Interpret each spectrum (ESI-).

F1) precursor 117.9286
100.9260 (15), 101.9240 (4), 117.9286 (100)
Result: Likely inorganic or metal-containing ion. A better scan would help confirm this.

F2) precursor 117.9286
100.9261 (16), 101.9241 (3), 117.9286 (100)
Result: Likely inorganic or metal-containing ion. A better scan would help confirm this.

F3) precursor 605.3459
78.9589 (94, O3P-), 125.0973 (6, C8H13O-), 152.9959 (11, C3H6O5P-), 187.0977 (11, C9H15O4-), 281.2486 (15, C18H33O2-), 323.0902 (6, C12H20O8P-), 417.2411 (2), 605.3463 (100, C30H54O10P- precursor)
Result: A weak lead: PA 27:2;O2, C30H55O10P, [M-H]-.

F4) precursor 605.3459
78.9589 (100, O3P-), 125.0973 (10, C8H13O-), 152.9957 (13, C3H6O5P-), 187.0975 (19, C9H15O4-), 281.2487 (8, C18H33O2-), 323.0903 (9, C12H20O8P-), 605.3464 (89, C30H54O10P- precursor)
Result: A weak lead: PA 27:2;O2, C30H55O10P, [M-H]-.

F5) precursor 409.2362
78.9589 (28, O3P-), 96.9697 (2), 152.9960 (100, C3H6O5P-), 171.0064 (3), 255.2328 (4), 409.2357 (81, C19H38O7P- precursor)
Result: Probably LPA 16:0, C19H39O7P, as [M-H]-.

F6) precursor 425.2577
96.9601 (15, HO4S-), 122.9756 (1, C2H3O4S-), 425.2579 (100, C20H41O7S- precursor)
Result: Tentatively 2-[2-(2-tetradecoxyethoxy)ethoxy]ethyl hydrogen sulfate, CCCCCCCCCCCCCCOCCOCCOCCOS(=O)(=O)O or a related isomer (C20H42O7S, [M-H]-).
Possible structures for C20H42O7S [M-H]- (probability): 2-[2-(2-tetradecoxyethoxy)ethoxy]ethyl hydrogen sulfate, CCCCCCCCCCCCCCOCCOCCOCCOS(=O)(=O)O, p=0.51; none of these, p=0.49

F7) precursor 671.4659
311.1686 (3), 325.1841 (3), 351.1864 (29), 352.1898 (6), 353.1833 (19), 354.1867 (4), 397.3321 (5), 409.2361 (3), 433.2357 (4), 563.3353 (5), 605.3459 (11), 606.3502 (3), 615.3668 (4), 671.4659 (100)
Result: Composition C37H68O8P-; not identified further. A better scan would help confirm this.

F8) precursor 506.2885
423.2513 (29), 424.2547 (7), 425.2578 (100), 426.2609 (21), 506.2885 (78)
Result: Composition C24H45NO8P-; not identified further. A better scan would help confirm this.

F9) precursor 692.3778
78.9590 (100, O3P-), 96.9697 (2), 152.9958 (4, C3H6O5P-), 255.2327 (8, C16H31O2-), 620.3931 (5, C31H59NO9P- (loss of C2O3)), 692.3787 (88, C33H59NO12P- precursor)
Result: Likely formula C33H60NO12P ([M-H]-, ion C33H59NO12P-). Likely class: Glycerophospholipids.

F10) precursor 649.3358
78.9589 (100, O3P-), 96.9696 (16, H2O4P-), 152.9959 (11, C3H6O5P-), 169.1236 (5, C10H17O2-), 178.8843 (3), 196.8948 (11), 255.2332 (27, C16H31O2-), 391.2258 (3), 605.3467 (26, C30H54O10P- (loss of CO2)), 649.3376 (68, C31H54O12P- precursor)
Result: A weak lead: PA 28:3;O4, C31H55O12P, [M-H]-.

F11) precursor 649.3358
78.9589 (100, O3P-), 96.9696 (16, H2O4P-), 152.9958 (12, C3H6O5P-), 255.2331 (26, C16H31O2-), 605.3468 (27, C30H54O10P- (loss of CO2)), 649.3351 (76, C31H54O12P- precursor)
Result: A weak lead: PA 28:3;O4, C31H55O12P, [M-H]-.

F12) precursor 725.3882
78.9590 (10, O3P-), 96.9697 (3, H2O4P-), 152.9959 (6, C3H6O5P-), 171.1028 (28, C9H15O3-), 223.0012 (3, C6H8O7P-), 241.0120 (14, C6H10O8P-), 255.2331 (22, C16H31O2-), 391.2256 (3, C19H36O6P-), 553.2780 (3, C25H46O11P- (loss of C9H16O3)), 725.3887 (100, C34H62O14P- precursor)
Result: A weak lead: PI 25:1;O, C34H63O14P, [M-H]-.

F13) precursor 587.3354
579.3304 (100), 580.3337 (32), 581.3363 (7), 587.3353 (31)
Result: Composition C30H52O9P-; not identified further. A better scan would help confirm this. Much of the strong signal is not assigned to this ion.

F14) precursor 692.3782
649.3359 (64, C31H54O12P- (loss of C2H5N)), 650.3396 (22), 651.3425 (6), 692.3782 (100, C33H59NO12P- precursor)
Result: Likely formula C33H60NO12P ([M-H]-, ion C33H59NO12P-). A better scan would help confirm this.

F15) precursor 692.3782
78.9589 (100, O3P-), 152.9959 (7, C3H6O5P-), 255.2333 (10, C16H31O2-), 620.3937 (5, C31H59NO9P- (loss of C2O3)), 692.3804 (80, C33H59NO12P- precursor)
Result: Likely formula C33H60NO12P ([M-H]-, ion C33H59NO12P-). Likely class: Glycerophospholipids.
